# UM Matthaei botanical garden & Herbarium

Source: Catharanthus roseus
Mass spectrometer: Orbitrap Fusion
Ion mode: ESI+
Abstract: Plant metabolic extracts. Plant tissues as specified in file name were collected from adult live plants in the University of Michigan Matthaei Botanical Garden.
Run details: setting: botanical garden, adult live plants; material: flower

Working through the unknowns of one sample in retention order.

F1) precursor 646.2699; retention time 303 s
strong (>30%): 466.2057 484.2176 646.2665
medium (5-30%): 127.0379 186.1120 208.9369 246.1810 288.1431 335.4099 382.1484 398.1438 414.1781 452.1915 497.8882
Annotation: Neutral losses: C6H10O5 to 484.2176, C6H12O6 to 466.2057. Formula: undetermined. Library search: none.

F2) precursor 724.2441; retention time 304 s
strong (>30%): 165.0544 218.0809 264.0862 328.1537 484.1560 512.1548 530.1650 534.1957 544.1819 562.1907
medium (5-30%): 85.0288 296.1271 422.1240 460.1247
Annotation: Neutral losses: C6H10O5 to 562.1907, C6H12O6 to 544.1819. Ranked ion formulas (unconfirmed): C33H42NO17+ 0.85. Top candidate: [M+NH4]+ of C33H38O17. Assuming C33H42NO17+: peaks explained: 562.1907 C27H32NO12+, 544.1819 C27H30NO11+, 534.1957 C26H32NO11+, 530.1650 C26H28NO11+, 512.1548 C26H26NO10+, 460.1247 C22H22NO10+, 422.1240 C23H20NO7+, 328.1537 C19H22NO4+, 296.1271 C18H18NO3+, 264.0862 C13H14NO5+, 218.0809 C12H12NO3+, 165.0544 C9H9O3+, 85.0288 C4H5O2+. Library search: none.

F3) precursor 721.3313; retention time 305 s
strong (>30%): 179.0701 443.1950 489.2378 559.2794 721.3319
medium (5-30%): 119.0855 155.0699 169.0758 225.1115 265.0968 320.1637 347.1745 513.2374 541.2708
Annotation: Neutral losses: C6H10O5 to 559.2794. Low-mass fragments fit 119.0855 C9H11+. Formula: undetermined. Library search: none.

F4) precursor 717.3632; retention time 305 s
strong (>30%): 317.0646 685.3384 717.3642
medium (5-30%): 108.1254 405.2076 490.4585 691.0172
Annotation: Neutral losses: CH4O to 685.3384. Ranked ion formulas (unconfirmed): C42H53O10+ 0.39. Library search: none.

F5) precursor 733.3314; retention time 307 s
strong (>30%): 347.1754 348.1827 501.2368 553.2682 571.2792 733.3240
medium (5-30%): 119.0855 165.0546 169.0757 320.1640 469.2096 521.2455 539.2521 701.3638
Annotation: Neutral losses: C6H10O5 to 571.2792, C6H12O6 to 553.2682. Low-mass fragments fit 119.0855 C9H11+. Ranked ion formulas (unconfirmed): C41H53N2O6S2+ 0.14. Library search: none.

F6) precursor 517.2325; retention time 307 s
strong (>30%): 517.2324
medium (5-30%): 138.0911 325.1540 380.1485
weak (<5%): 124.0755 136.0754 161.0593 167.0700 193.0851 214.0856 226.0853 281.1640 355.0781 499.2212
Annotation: Ion formula probably C30H33N2O6+. Confidence 0.77.
Peak formulas, by exact mass: 124.0755: C7H10NO+; 136.0754: C8H10NO+; 138.0911: C8H12NO+; 161.0593: C10H9O2+; 167.0700: C9H11O3+; 193.0851: C11H13O3+; 214.0856: C13H12NO2+; 226.0853: C14H12NO2+; 281.1640: C18H21N2O+; 325.1540: C19H21N2O3+; 380.1485: C22H22NO5+; 499.2212: C30H31N2O5+ (H2O lost); 517.2324: C30H33N2O6+ (precursor)

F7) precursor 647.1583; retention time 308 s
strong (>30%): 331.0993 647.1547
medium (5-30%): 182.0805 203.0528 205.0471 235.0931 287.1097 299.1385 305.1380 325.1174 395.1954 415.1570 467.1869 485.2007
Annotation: [M+Na]+ of C28H32O16; a weak lead is isorhamnetin-3-O-rutinoside, COc1cc(-c2oc3cc(O)cc(O)c3c(=O)c2OC2OC(COC3OC(C)C(O)C(O)C3O)C(O)C(O)C2O)ccc1O or something close to it.

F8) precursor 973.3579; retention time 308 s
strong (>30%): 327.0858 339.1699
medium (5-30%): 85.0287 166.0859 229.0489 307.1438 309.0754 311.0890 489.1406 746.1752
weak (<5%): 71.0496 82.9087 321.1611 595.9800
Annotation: Ion C44H61O24+, likely [2M+H]+ of C22H30O12; structure open. Another ion of the same compound would help confirm this. Confidence 0.72.
Peak formulas, by exact mass: 71.0496: C4H7O+; 85.0287: C4H5O2+; 229.0489: C13H9O4+; 309.0754: C18H13O5+; 327.0858: C18H15O6+; 489.1406: C24H25O11+

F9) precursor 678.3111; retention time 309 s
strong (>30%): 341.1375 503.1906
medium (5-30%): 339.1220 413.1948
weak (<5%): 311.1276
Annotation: Ranked ion formulas (unconfirmed): C34H48NO13+ 0.47; C27H53NO16P+ 0.11. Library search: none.

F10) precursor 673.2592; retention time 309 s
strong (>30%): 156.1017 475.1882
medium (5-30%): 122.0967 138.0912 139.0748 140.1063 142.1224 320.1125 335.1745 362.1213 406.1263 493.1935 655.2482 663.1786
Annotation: Neutral losses: H2O to 655.2482, C6H12O6 to 493.1935. Low-mass fragments fit 138.0912 C8H12NO+, 122.0967 C8H12N+. Ranked ion formulas (unconfirmed): C33H41N2O13+ 0.24. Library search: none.

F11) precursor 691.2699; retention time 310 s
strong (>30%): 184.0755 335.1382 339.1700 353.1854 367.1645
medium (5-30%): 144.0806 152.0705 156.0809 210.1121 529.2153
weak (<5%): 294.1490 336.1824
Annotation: Neutral losses: C6H10O5 to 529.2153, C12H20O10 to 367.1645. Low-mass fragments fit 156.0809 C11H10N+, 152.0705 C8H10NO2+, 144.0806 C10H10N+. Ranked ion formulas (unconfirmed): C33H43N2O14+ 0.11. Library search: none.

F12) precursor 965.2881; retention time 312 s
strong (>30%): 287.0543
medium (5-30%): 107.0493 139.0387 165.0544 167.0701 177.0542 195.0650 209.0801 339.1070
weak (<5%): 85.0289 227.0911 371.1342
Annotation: Ion formula probably C44H53O24+. Confidence 0.82.
Peak formulas, by exact mass: 85.0289: C4H5O2+; 107.0493: C7H7O+; 139.0387: C7H7O3+; 165.0544: C9H9O3+; 167.0701: C9H11O3+; 177.0542: C10H9O3+; 195.0650: C10H11O4+; 209.0801: C11H13O4+; 227.0911: C11H15O5+; 287.0543: C15H11O6+; 339.1070: C16H19O8+; 371.1342: C17H23O9+

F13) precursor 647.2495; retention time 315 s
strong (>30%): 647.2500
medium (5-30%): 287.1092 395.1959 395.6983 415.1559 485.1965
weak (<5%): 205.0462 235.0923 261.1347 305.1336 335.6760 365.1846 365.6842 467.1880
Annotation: Neutral losses: C6H10O5 to 485.1965, C6H12O6 to 467.1880. Formula: undetermined. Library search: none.

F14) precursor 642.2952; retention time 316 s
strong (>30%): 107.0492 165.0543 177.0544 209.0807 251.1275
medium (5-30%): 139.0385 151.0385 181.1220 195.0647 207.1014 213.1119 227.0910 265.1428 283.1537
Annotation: Low-mass fragments fit 107.0492 C7H7O+. Formula: undetermined. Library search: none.

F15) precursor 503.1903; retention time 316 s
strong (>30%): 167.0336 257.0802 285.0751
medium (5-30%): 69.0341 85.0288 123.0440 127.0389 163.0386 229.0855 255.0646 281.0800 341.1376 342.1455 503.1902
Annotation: Ion formula probably C26H31O10+. Confidence 0.82.
Peak formulas, by exact mass: 69.0341: C4H5O+; 85.0288: C4H5O2+; 123.0440: C7H7O2+; 127.0389: C6H7O3+; 163.0386: C9H7O3+; 167.0336: C8H7O4+; 229.0855: C14H13O3+; 255.0646: C15H11O4+; 257.0802: C15H13O4+; 281.0800: C17H13O4+; 285.0751: C16H13O5+; 341.1376: C20H21O5+; 342.1455: C20H22O5+•; 503.1902: C26H31O10+ (precursor)

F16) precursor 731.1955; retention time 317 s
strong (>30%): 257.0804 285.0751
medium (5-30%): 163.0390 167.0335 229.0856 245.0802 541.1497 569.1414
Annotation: Ranked ion formulas (unconfirmed): C36H36NaO15+ 0.15. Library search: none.

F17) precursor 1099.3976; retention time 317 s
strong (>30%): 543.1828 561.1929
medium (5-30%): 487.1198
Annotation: Ion formula probably C52H68NaO24+. Much of the strong signal is not assigned to this ion.

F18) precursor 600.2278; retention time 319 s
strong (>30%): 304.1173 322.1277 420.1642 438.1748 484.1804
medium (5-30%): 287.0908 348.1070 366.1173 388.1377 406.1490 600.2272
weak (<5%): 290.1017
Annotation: Ion C27H38NO14+, likely [M+H]+ of C27H37NO14; structure open. Confidence 0.75.
Peak formulas, by exact mass: 287.0908: C16H15O5+; 290.1017: C15H16NO5+; 304.1173: C16H18NO5+; 322.1277: C16H20NO6+; 348.1070: C17H18NO7+; 366.1173: C17H20NO8+; 388.1377: C20H22NO7+; 406.1490: C20H24NO8+; 420.1642: C21H26NO8+; 438.1748: C21H28NO9+; 484.1804: C22H30NO11+; 600.2272: C27H38NO14+ (precursor)

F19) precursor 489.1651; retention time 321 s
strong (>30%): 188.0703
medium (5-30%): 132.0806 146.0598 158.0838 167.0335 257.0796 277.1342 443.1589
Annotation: Neutral losses: CH2O2 to 443.1589. Ranked ion formulas (unconfirmed): C27H25N2O7+ 0.64. Top candidate: [M+H]+ of C27H24N2O7. Assuming C27H25N2O7+: assigned ions: 443.1589 C26H23N2O5+, 277.1342 C18H17N2O+, 257.0796 C15H13O4+, 188.0703 C11H10NO2+, 167.0335 C8H7O4+, 146.0598 C9H8NO+, 132.0806 C9H10N+. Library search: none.

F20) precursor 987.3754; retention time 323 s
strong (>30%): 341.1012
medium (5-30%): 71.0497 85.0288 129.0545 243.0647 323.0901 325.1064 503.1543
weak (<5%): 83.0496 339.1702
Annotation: Low-mass fragments fit 129.0545 C6H9O3+, 85.0288 C4H5O2+, 71.0497 C4H7O+. Formula: undetermined. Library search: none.

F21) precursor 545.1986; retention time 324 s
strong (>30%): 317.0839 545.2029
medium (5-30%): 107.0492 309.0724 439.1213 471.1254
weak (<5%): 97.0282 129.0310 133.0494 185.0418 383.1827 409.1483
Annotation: Ranked ion formulas (unconfirmed): C26H34NaO11+ 0.59. Top candidate: [M+Na]+ of C26H34O11. Assuming C26H34NaO11+: fragments: 471.1254 C22H24NaO10+, 383.1827 C21H28NaO5+, 317.0839 C11H18NaO9+, 309.0724 C16H14NaO5+, 185.0418 C6H10NaO5+, 133.0494 C5H9O4+, 129.0310 C7H6NaO+, 107.0492 C7H7O+, 97.0282 C5H5O2+. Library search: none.

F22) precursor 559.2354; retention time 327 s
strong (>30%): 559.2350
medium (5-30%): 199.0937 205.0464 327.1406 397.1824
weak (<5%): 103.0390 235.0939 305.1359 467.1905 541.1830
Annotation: Ion formula probably C26H39O13+. This scan alone may not settle the call.

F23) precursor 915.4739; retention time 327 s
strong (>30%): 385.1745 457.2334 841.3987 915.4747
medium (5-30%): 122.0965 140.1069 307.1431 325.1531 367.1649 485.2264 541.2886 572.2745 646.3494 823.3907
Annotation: Ion formula probably C45H72NO18+. The selected precursor is its M+1 isotope peak.

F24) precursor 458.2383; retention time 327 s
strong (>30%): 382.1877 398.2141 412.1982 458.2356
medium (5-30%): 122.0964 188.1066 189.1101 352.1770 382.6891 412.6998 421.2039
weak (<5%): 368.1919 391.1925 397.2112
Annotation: [M+H]+ of C25H32N2O6; a weak lead is Vindoline, CCC12C=CCN3CCC4(c5ccc(OC)cc5N(C)C4C(O)(C(=O)OC)C1OC(C)=O)C32 or something close to it. The selected precursor is its M+1 isotope peak. Confidence 0.51.

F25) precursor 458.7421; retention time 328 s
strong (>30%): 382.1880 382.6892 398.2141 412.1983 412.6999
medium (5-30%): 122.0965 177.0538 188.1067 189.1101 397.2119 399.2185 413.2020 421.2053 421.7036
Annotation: Neutral losses: C2H6O to 412.6999. Low-mass fragments fit 122.0965 C8H12N+. Formula: undetermined. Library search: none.

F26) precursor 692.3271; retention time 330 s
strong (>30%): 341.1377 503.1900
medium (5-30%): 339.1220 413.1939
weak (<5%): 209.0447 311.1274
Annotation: Ion formula probably C35H50NO13+. Another ion of the same compound would help confirm this. Confidence 0.54.
Peak formulas, by exact mass: 209.0447: C10H9O5+; 311.1274: C19H19O4+; 339.1220: C20H19O5+; 341.1377: C20H21O5+; 413.1939: C24H29O6+; 503.1900: C26H31O10+

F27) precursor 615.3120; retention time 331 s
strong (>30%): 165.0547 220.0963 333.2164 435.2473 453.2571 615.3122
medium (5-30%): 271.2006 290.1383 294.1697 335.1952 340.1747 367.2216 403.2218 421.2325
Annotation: Neutral losses: C6H10O5 to 453.2571, C6H12O6 to 435.2473. Ranked ion formulas (unconfirmed): C29H47N2O12+ 0.12. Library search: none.

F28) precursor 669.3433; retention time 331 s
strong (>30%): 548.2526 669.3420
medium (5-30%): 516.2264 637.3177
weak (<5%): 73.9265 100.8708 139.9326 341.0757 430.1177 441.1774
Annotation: Ion formula probably C42H45N4O4+. Confidence 0.73.
Peak formulas, by exact mass: 430.1177: C27H16N3O3+; 516.2264: C33H30N3O3+; 548.2526: C34H34N3O4+; 637.3177: C41H41N4O3+ (CH4O lost); 669.3420: C42H45N4O4+ (precursor)
Ranked candidates for C42H44N4O4 [M+H]+: 0.16 CCC12C=CCN3CCC4(C(=C(C(=O)OC)C1)Nc1ccc(C5CC67c8ccccc8NC68C=CC6(C=CCN5C67)CC8C(=O)OC)cc14)C32 (in silico); 0.84 not listed

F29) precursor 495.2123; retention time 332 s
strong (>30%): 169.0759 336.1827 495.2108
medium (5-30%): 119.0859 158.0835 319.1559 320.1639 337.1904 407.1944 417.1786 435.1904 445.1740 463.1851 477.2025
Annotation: Ion formula probably C27H31N2O7+. Confidence 0.71.
Peak formulas, by exact mass: 119.0859: C9H11+; 158.0835: C10H10N2+•; 169.0759: C11H9N2+; 319.1559: C21H21NO2+•; 320.1639: C21H22NO2+; 336.1827: C21H24N2O2+•; 337.1904: C21H25N2O2+; 435.1904: C25H27N2O5+ (C2H4O2 lost); 445.1740: C26H25N2O5+ (CH6O2 lost); 463.1851: C26H27N2O6+ (CH4O lost); 477.2025: C27H29N2O6+ (H2O lost); 495.2108: C27H31N2O7+ (precursor)
